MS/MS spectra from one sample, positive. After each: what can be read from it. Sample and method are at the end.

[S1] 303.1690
94.0663 48
110.0588 68 C6H8NO+
115.0523 47
120.0803 150 C8H10N+
121.0879 122 C8H11N+•
124.0765 90
133.1000 69 C10H13+
134.0974 93
138.0932 89
145.1055 56
159.1138 100
162.0873 87
180.1015 999 C10H14NO2+
181.1029 72
182.1174 78 C10H16NO2+
221.1340 54
224.0819 50
287.1413 72
Result: Likely formula C17H22N2O3 ([M+H]+, ion C17H23N2O3+). A better scan would help confirm this. Observed at 339 s.

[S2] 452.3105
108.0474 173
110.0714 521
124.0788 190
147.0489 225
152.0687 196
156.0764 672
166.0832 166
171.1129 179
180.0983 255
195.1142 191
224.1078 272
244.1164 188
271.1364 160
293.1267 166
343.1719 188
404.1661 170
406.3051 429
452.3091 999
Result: Best ion formula, uncertain: C24H42N3O5+. A better scan would help confirm this. Observed at 339 s.

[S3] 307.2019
105.0696 40 C8H9+
107.0724 27
108.0800 77 C7H10N+
109.0879 37
119.0858 27
121.0881 22
122.0968 852 C8H12N+
123.1007 90
126.0903 67 C7H12NO+
136.1112 65 C9H14N+
164.1061 205 C10H14NO+
165.0922 29
180.1035 62
182.1172 999 C10H16NO2+
183.1206 113
234.1485 23
247.1796 161 C15H23N2O+
248.1806 24
Result: Best ion formula, uncertain: C17H27N2O3+. Observed at 342 s.

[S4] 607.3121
124.0761 80 C7H10NO+
130.0882 40
136.0757 39
166.0855 46 C9H12NO2+
180.1011 999 C10H14NO2+
181.1036 151
257.1628 43 C16H21N2O+
301.1528 85 C17H21N2O3+
302.1601 41 C14H24NO6+
303.1698 537 C17H23N2O3+
304.1724 140
305.1487 39
305.1698 39
315.1341 59 C17H19N2O4+
317.1508 74
347.1568 38
482.2260 46 C26H32N3O6+
483.2246 39
Result: Likely formula C33H42N4O7 ([M+H]+, ion C33H43N4O7+). Likely class: Tetrapyrroles and derivatives. Observed at 344 s.

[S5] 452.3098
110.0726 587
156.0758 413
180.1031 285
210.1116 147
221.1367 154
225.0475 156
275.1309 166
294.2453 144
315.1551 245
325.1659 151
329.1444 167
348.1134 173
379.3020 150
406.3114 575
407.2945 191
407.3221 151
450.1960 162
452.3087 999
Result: Best ion formula, uncertain: C24H42N3O5+. A better scan would help confirm this. Observed at 350 s.

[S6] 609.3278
120.0812 29
124.0753 77 C7H10NO+
125.0796 29
180.1017 999 C10H14NO2+
181.1039 98
182.0827 93
287.1401 48
301.1539 42 C17H21N2O3+
303.1695 533 C17H23N2O3+
304.1745 145
343.1648 31
347.1634 40
358.1898 41 C23H24N3O+
361.1739 48 C19H25N2O5+
484.2420 141 C26H34N3O6+
486.2575 48 C26H36N3O6+
487.2563 31
607.4393 34
Result: Likely formula C33H44N4O7 ([M+H]+, ion C33H45N4O7+). Likely class: Tetrapyrroles and derivatives. Observed at 352 s.
Possible structures for C33H44N4O7 [M+H]+ (probability): CCC1=C(C)C(Cc2[nH]c(Cc3[nH]c(CC4NC(=O)C(C)=C4CCO)c(C)c3CCC(=O)O)c(CCC(=O)O)c2C)NC1=O (0.30); CC=C1C(=O)NC(Cc2[nH]c(Cc3[nH]c(=CC4NC(=O)C(C)C4CC)c(=CO)c3CCC(=O)O)c(CCC(=O)O)c2C)C1C (0.04); CCC1C(=O)NC(Cc2[nH]c(Cc3[nH]c(C=C4NC(=O)C(C)C4CC)c(C)c3CCC(=O)O)c(CCC(=O)O)c2C)C1=CO (0.04); something else (0.62)

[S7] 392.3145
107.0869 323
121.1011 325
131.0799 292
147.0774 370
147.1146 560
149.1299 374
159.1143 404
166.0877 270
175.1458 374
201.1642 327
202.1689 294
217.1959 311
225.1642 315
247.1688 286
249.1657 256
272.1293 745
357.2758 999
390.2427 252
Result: Best ion formula, uncertain: C24H42NO3+. Much of the strong signal is not assigned to this ion. Observed at 352 s.

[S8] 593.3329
145.0697 90
162.1133 109
180.0997 218
183.1292 106
263.1451 82
299.1668 97
300.1803 92 C15H26NO5+
343.1646 999 C19H23N2O4+
344.1716 623 C19H24N2O4+•
345.1793 337 C19H25N2O4+
450.1614 88
466.2373 98 C31H32NO3+
467.2407 96 C28H35O6+
469.2526 125
470.1850 90
470.2638 392 C26H36N3O5+
591.3119 87
593.3267 222 C33H45N4O6+ (precursor)
Result: Likely formula C33H44N4O6 ([M+H]+, ion C33H45N4O6+). Likely class: Tetrapyrroles and derivatives. Observed at 352 s.
Possible structures for C33H44N4O6 [M+H]+ (probability): Urobilinogen, CCC1=C(C)C(Cc2[nH]c(Cc3[nH]c(CC4NC(=O)C(C)=C4CC)c(C)c3CCC(=O)O)c(CCC(=O)O)c2C)NC1=O (0.47); CCc1c(O)[nH]c(Cc2[nH]c(Cc3[nH]c(C=C4NC(=O)C(C)C4CC)c(C)c3CCC(=O)O)c(CCC(=O)O)c2C)c1C (0.04); CCC=C(C)C(Cc1[nH]c(C=C2N=C(CC3NC(=O)C(C)=C3CC)C(C)=C2CCC(=O)O)c(CCC(=O)O)c1C)NC=O (0.03); something else (0.46)

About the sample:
Organisms in the study include: Homo sapiens, Rattus norvegicus
MS platform: maXis
Preparation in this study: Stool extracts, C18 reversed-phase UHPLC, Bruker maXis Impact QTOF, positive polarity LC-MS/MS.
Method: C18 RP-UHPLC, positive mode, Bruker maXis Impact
Material: stool
Project: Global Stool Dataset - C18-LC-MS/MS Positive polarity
